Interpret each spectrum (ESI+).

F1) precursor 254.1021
[254.1017, 1.000] C12H16NO5+ (precursor)
[152.0697, 0.716] C8H10NO2+
[168.0654, 0.643] C8H10NO3+ (C4H6O2 lost)
[236.0918, 0.334] C12H14NO4+ (H2O lost)
[120.0795, 0.304] C8H10N+
[138.0894, 0.301]
[164.0694, 0.248]
[155.0832, 0.217]
[164.1055, 0.199] C10H14NO+ (C2H2O4 lost)
[153.0414, 0.191] C7H7NO3+•
[146.0974, 0.174]
[192.1015, 0.161] C11H14NO2+ (CH2O3 lost)
[190.0866, 0.142] C11H12NO2+ (CH2O2 + H2O lost)
[182.0831, 0.138]
Ion C12H16NO5+, likely [M+H]+ of C12H15NO5; structure open. RT = 0.3 min.
Ranked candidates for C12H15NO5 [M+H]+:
  0.37 CC(O)C1C(=O)N2C(C(=O)O)=C3CCCOC3C12
  0.18 O=C(O)CCCn1c(O)c2c(c1O)C1CCC2O1
  0.45 not listed

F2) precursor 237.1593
[132.0800, 1.000] C9H10N+
[150.0914, 0.876] C9H12NO+ (C4H9NO lost)
[224.0552, 0.479]
[164.0690, 0.378]
[122.0958, 0.372] C8H12N+
[225.0636, 0.327]
[161.0810, 0.308]
[210.0396, 0.249]
[166.0497, 0.238]
[218.1152, 0.190]
[154.0723, 0.183] C7H10N2O2+•
[166.0840, 0.175]
[117.0553, 0.173]
[227.0787, 0.171]
Ion C13H21N2O2+, likely [M+H]+ of C13H20N2O2; structure open. RT = 0.4 min

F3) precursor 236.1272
[132.0798, 1.000] C9H10N+
[150.0901, 0.905] C9H12NO+ (C4H6O2 lost)
[236.1274, 0.501] C13H18NO3+ (precursor)
[117.0575, 0.227] C8H7N+•
[120.0817, 0.207]
[166.0846, 0.146] C9H12NO2+ (C4H6O lost)
[146.0955, 0.097] C10H12N+ (C3H6O3 lost)
[121.0868, 0.089]
[164.0703, 0.083]
[227.1484, 0.081]
[106.0642, 0.078] C7H8N+
[218.1147, 0.074]
[87.0433, 0.065] C4H7O2+
[151.0906, 0.062]
Ion formula probably C13H18NO3+. RT = 0.4 min

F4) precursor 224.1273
[120.0795, 1.000] C8H10N+
[138.0907, 0.797] C8H12NO+ (C4H6O2 lost)
[224.1284, 0.292] C12H18NO3+ (precursor)
[87.0444, 0.148] C4H7O2+
[152.0691, 0.139] C8H10NO2+ (C4H8O lost)
[121.0813, 0.099]
[167.0685, 0.069] C9H11O3+ (C3H7N lost)
[139.0948, 0.067]
[164.0693, 0.067]
[123.0660, 0.043]
[122.0593, 0.042] C7H8NO+
[136.0691, 0.042]
[178.0757, 0.035]
[204.1002, 0.034]
Ion formula probably C12H18NO3+. RT = 0.4 min

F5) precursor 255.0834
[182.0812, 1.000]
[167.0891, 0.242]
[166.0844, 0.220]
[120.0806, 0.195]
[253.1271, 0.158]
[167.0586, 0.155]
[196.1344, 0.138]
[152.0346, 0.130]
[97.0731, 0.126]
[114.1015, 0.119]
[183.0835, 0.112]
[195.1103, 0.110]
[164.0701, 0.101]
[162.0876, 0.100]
Low-mass fragments fit 120.0806 C8H10N+, 114.1015 C5H12N3+. Often a marker: 120.0806 (phenylalanine immonium); isomers are possible. RT = 0.4 min

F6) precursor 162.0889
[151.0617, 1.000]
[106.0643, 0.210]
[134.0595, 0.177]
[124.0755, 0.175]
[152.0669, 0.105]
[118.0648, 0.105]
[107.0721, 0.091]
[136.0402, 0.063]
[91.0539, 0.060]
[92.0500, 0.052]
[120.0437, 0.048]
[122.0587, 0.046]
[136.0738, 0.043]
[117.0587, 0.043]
Low-mass fragments fit 124.0755 C7H10NO+, 118.0648 C8H8N+, 106.0643 C7H8N+, 92.0500 C6H6N+. RT = 0.5 min

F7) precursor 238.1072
[152.0700, 1.000] C8H10NO2+ (C4H6O2 lost)
[122.0958, 0.476] C8H12N+
[238.1070, 0.361] C12H16NO4+ (precursor)
[227.1542, 0.358]
[148.1115, 0.340] C10H14N+ (C2H2O4 lost)
[166.0839, 0.325]
[120.0799, 0.269] C8H10N+
[107.0714, 0.163] C7H9N+•
[162.0892, 0.162]
[137.0454, 0.159]
[193.1313, 0.132]
[192.1023, 0.119]
[87.0437, 0.115] C4H7O2+
[121.0875, 0.113] C8H11N+•
Ion C12H16NO4+, likely [M+H]+ of C12H15NO4; structure open. RT = 0.5 min

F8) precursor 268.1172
[182.0807, 1.000] C9H12NO3+ (C4H6O2 lost)
[268.1173, 0.157] C13H18NO5+ (precursor)
[167.0575, 0.140] C8H9NO3+•
[164.0696, 0.134]
[87.0440, 0.104] C4H7O2+
[183.0833, 0.098]
[150.0553, 0.065] C8H8NO2+
[152.0339, 0.055] C7H6NO3+
[166.0485, 0.043] C8H8NO3+
[165.0751, 0.040]
[120.0803, 0.035]
Ion C13H18NO5+, likely [M+H]+ of C13H17NO5; structure open. RT = 0.5 min

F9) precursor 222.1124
[120.0805, 1.000] C8H10N+
[121.0883, 0.406] C8H11N+•
[198.1252, 0.373]
[106.0630, 0.364]
[107.0733, 0.306] C7H9N+•
[182.0942, 0.303]
[87.0434, 0.268] C4H7O2+
[97.0756, 0.222]
[164.0702, 0.216]
[206.1153, 0.210]
[156.0807, 0.209] C11H10N+ (CH6O3 lost)
[183.1029, 0.203]
[120.0427, 0.167]
[121.0647, 0.166] C8H9O+
Ion C12H16NO3+, likely [M+H]+ of C12H15NO3; structure open. RT = 0.5 min

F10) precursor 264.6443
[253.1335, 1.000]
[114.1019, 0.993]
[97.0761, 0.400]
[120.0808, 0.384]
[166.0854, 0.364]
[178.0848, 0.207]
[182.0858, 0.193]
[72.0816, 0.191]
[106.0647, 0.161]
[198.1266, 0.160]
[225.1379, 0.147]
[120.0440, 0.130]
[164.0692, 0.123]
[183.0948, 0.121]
No confident match or formula. RT = 0.6 min

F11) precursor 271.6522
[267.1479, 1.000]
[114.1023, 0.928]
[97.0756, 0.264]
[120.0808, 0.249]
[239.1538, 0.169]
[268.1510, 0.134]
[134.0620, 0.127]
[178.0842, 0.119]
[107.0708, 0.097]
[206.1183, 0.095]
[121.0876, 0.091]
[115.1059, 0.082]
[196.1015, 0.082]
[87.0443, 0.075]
No annotation. RT = 0.6 min

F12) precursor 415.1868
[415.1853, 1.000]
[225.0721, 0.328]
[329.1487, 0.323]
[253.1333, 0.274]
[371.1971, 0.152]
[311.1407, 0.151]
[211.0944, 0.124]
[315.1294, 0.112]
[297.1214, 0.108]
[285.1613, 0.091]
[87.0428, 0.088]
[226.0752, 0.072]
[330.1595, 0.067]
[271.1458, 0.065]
Neutral losses: C6H10O5 to 253.1333. Low-mass fragments fit 87.0428 C4H7O2+. RT = 0.6 min

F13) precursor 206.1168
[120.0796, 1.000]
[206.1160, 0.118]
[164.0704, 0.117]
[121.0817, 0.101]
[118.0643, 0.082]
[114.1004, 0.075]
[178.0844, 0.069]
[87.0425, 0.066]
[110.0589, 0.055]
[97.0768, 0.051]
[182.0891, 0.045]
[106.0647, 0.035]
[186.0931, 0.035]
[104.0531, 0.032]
Low-mass fragments fit 120.0796 C8H10N+, 118.0643 C8H8N+. Often a marker: 120.0796 (phenylalanine immonium); isomers are possible. Candidate ion formulas, none certain: C12H16NO2+ 0.45. RT = 0.6 min

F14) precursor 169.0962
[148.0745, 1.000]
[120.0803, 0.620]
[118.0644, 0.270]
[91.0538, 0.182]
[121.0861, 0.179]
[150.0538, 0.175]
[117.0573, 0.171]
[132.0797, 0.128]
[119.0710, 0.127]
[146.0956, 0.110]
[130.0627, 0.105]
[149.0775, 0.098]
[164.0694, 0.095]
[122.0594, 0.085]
Ion formula probably C8H13N2O2+. Some main peaks are unassigned, so the spectrum may be mixed. RT = 0.6 min

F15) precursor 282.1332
[196.0965, 1.000] C10H14NO3+ (C4H6O2 lost)
[178.0854, 0.880] C10H12NO2+
[282.1332, 0.547] C14H20NO5+ (precursor)
[146.0593, 0.378] C9H8NO+
[164.0703, 0.199]
[87.0443, 0.112] C4H7O2+
[197.0992, 0.107]
[179.0891, 0.106]
[118.0645, 0.075] C8H8N+
[136.0742, 0.044] C8H10NO+
[181.0733, 0.037]
[134.0973, 0.035]
[147.0627, 0.030]
Tentatively Sanfetrinem, COC1CCCC2C1=C(C(=O)O)N1C(=O)C(C(C)O)C21 (C14H19NO5, [M+H]+). RT = 0.7 min.
Ranked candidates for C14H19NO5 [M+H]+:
  0.50 Sanfetrinem, COC1CCCC2C1=C(C(=O)O)N1C(=O)C(C(C)O)C21
  0.08 COC1CCC2C(=C(C(=O)O)N3C(=O)C(C(C)O)C23)C1
  0.42 not listed

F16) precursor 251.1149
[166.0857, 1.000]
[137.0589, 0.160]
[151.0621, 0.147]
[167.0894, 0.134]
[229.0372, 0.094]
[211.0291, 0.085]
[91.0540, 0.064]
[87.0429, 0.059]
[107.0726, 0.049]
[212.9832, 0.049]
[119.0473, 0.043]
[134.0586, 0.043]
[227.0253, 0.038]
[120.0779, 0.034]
Low-mass fragments fit 91.0540 C7H7+, 87.0429 C4H7O2+. Candidate ion formulas, none certain: C11H15N4O3+ 0.09. RT = 0.7 min

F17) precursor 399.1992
[211.0929, 1.000] C9H16NaO4+
[193.0826, 0.133] C9H14NaO3+
[212.0971, 0.107]
[288.0875, 0.039]
Ion formula probably C18H32NaO8+. RT = 0.7 min

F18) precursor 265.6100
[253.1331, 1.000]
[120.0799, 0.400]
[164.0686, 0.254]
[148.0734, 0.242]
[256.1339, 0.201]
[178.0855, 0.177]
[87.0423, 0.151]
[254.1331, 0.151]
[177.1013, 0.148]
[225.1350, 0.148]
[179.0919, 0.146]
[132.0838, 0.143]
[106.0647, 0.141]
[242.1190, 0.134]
No confident match or formula. RT = 0.8 min

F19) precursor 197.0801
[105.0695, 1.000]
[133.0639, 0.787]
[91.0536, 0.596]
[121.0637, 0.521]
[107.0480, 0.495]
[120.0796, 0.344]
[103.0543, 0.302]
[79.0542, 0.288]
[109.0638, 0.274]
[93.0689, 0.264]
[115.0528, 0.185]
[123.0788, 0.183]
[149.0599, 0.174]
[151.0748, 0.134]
Neutral losses: CH2O2 to 151.0748, CH2O2 + H2O to 133.0639, C2H2O3 to 123.0788. Candidate ion formulas, none certain: C10H13O4+ 0.87. Top candidate: [M+H]+ of C10H12O4. Assuming C10H13O4+: assigned ions: 151.0748 C9H11O2+, 149.0599 C9H9O2+, 133.0639 C9H9O+, 121.0637 C8H9O+, 115.0528 C9H7+, 109.0638 C7H9O+, 107.0480 C7H7O+, 105.0695 C8H9+, 103.0543 C8H7+, 93.0689 C7H9+, 91.0536 C7H7+, 79.0542 C6H7+. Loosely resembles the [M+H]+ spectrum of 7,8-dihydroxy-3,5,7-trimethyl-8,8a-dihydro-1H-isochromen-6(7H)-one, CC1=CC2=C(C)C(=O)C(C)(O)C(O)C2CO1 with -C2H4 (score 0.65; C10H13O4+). RT = 0.8 min

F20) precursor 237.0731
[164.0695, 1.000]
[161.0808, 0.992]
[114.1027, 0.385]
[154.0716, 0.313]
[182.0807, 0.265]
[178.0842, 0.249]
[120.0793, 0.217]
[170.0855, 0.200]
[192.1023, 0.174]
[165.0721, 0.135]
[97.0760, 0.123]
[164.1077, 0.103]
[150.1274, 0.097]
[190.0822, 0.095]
Low-mass fragments fit 97.0760 C5H9N2+. RT = 0.8 min

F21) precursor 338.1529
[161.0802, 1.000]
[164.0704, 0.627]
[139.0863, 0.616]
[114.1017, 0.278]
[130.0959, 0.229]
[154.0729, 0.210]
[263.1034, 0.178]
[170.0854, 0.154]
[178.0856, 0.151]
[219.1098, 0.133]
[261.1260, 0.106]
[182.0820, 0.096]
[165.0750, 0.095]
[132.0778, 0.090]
Candidate ion formulas, none certain: C16H21FN3O4+ 0.80. Top candidate: [M+H]+ of C16H20FN3O4. Assuming C16H21FN3O4+: assigned ions: 182.0820 C6H13FNO4+, 161.0802 C7H13O4+, 130.0959 C5H12N3O+, 114.1017 C5H12N3+. RT = 0.9 min

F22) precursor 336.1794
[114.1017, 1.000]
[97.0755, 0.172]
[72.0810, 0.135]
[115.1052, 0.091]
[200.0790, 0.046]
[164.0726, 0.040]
Low-mass fragments fit 114.1017 C5H12N3+, 97.0755 C5H9N2+, 72.0810 C4H10N+. RT = 1.0 min

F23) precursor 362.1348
[270.0866, 1.000] C14H12N3O3+ (C3H8O3 lost)
[302.1126, 0.362] C15H16N3O4+ (C2H4O2 lost)
[271.0897, 0.175]
[95.0598, 0.144] C5H7N2+
[288.0978, 0.128]
[164.0703, 0.115]
[258.1221, 0.065] C14H16N3O2+
[303.1176, 0.059]
[242.0922, 0.058] C13H12N3O2+
[196.0859, 0.031]
Ion C17H20N3O6+, likely [M+H]+ of C17H19N3O6; structure open. RT = 1.0 min.
Ranked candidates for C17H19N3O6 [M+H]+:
  0.18 CON=C(C)c1cccc(Oc2nc(OC)cc(OC)n2)c1C(=O)OC
  0.03 COC(=O)CC1(C(=O)OC)NC(c2cccnc2)C2C(=O)N(C)C(=O)C21
  0.79 not listed

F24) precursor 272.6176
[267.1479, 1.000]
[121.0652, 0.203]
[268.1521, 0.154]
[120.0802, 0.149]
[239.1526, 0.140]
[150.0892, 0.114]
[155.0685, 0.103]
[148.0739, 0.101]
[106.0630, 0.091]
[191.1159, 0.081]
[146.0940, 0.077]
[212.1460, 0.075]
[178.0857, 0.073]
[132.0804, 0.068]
No confident match or formula. RT = 1.1 min

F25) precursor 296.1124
[296.1125, 1.000] C14H18NO6+ (precursor)
[180.1017, 0.437] C10H14NO2+
[148.0752, 0.344] C9H10NO+
[250.1080, 0.279]
[206.1173, 0.238] C12H16NO2+ (C2H2O4 lost)
[114.1023, 0.148]
[252.1233, 0.146] C13H18NO4+ (CO2 lost)
[264.0868, 0.111] C13H14NO5+ (CH4O lost)
[249.1197, 0.089]
[120.0806, 0.088] C8H10N+
[236.0894, 0.082] C12H14NO4+ (C2H4O2 lost)
[220.0963, 0.081] C12H14NO3+ (C2H4O3 lost)
[181.1047, 0.079]
[218.0784, 0.070]
Ion formula probably C14H18NO6+. RT = 1.1 min

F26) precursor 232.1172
[155.0689, 1.000] C8H11O3+ (C2H7NO2 lost)
[109.0643, 0.270] C7H9O+
[133.0654, 0.257]
[105.0680, 0.212]
[107.0475, 0.205]
[123.0800, 0.179] C8H11O+
[125.0601, 0.167] C7H9O2+
[151.0734, 0.151]
[137.0596, 0.141]
[111.0790, 0.136] C7H11O+
[121.0647, 0.095] C8H9O+
[197.0817, 0.080]
[149.0600, 0.077] C9H9O2+ (CH9NO3 lost)
[124.0516, 0.059]
Ion C10H18NO5+, likely [M+NH4]+ of C10H14O5; structure open. RT = 1.1 min

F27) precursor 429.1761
[155.0695, 1.000] C8H11O3+
[197.0796, 0.319] C10H13O4+
[151.0747, 0.222] C9H11O2+
[179.0686, 0.119] C10H11O3+
[137.0589, 0.110]
[169.0859, 0.104] C9H13O3+
[215.0909, 0.104] C10H15O5+
[123.0791, 0.099] C8H11O+
[133.0636, 0.085] C9H9O+
[156.0738, 0.080]
[109.0637, 0.049] C7H9O+
[198.0825, 0.047]
[125.0600, 0.033]
[135.0418, 0.032]
Ion formula probably C20H29O10+. RT = 1.1 min

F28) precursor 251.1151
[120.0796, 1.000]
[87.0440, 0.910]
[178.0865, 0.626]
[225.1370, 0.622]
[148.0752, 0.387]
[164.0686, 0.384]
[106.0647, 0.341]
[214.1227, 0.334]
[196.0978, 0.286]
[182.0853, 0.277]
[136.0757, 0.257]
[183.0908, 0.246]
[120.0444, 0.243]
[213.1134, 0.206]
Low-mass fragments fit 136.0757 C8H10NO+, 120.0796 C8H10N+, 106.0647 C7H8N+, 87.0440 C4H7O2+. Often a marker: 136.0757 (tyrosine immonium), 120.0796 (phenylalanine immonium); isomers are possible. Candidate ion formulas, none certain: C11H15N4O3+ 0.13. RT = 1.2 min

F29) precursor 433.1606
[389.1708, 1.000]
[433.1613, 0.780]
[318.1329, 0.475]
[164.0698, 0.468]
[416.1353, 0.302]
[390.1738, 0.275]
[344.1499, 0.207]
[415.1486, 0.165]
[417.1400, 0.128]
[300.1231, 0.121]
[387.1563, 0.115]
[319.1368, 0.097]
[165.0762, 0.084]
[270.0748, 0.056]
Neutral losses: H2O to 415.1486. RT = 1.4 min

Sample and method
Source given for the study: food metagenome
Acquired on: maXis
Study design: Food and beverage samples from Italy, including plants, insects, dairy and processed foods, were profiled by untargeted LC-MS/MS after ethanol-water extraction. The design is a survey of many food types, with no treatment groups.
Method: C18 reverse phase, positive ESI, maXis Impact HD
Material: tomato cherry tomato sauce
Food source: plant
Extract: ethanol-water (19:1)
Study: GFOP - Food - Italy - Italy plate2
Repository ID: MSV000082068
